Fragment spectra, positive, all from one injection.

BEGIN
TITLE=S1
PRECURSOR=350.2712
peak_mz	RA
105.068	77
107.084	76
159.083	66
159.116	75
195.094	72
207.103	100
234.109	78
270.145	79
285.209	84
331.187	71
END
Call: Best ion formula, uncertain: C21H36NO3+. It comes off at 236 s.

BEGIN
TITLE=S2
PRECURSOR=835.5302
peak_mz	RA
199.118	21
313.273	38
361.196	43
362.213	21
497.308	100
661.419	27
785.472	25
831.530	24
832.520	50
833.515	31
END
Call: Best ion formula, uncertain: C48H76NaO10+. A better scan would help confirm this. It comes off at 393 s.

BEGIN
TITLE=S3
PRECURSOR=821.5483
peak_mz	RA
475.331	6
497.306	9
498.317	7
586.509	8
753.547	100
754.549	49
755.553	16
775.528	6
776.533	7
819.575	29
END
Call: Best ion formula, uncertain: C45H83KO8P+. Another ion of the same compound would help confirm this. It comes off at 712 s.

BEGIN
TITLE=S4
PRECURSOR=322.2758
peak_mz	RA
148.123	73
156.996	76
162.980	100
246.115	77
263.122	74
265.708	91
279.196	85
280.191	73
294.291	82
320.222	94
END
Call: Best ion formula, uncertain: C18H37NNaO2+. Another ion of the same compound would help confirm this. It comes off at 311 s.

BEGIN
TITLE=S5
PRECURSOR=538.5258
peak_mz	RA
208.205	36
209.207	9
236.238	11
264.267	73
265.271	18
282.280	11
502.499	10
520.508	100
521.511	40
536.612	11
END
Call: Tentatively the lipid Cer 34:1;O2 (C34H67NO3, [M+H]+). It comes off at 665 s.

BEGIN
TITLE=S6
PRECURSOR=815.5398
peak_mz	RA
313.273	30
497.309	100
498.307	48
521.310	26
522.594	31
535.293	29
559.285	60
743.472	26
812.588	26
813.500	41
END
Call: Best ion formula, uncertain: C44H80O11P+. It comes off at 472 s.

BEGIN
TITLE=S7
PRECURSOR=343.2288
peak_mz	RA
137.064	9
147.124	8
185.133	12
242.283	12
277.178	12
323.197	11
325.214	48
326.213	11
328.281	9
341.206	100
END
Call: Best ion formula, uncertain: C20H32NaO3+. Another ion of the same compound would help confirm this. It comes off at 268 s.

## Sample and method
Organism or sample type: Cyanobacteria
Acquired on: maXis
Preparation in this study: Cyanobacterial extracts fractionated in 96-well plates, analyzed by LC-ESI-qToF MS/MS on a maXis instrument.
Sample metadata: method: LC-ESI-qToF MS/MS, maXis
Title: Cyanobacteria
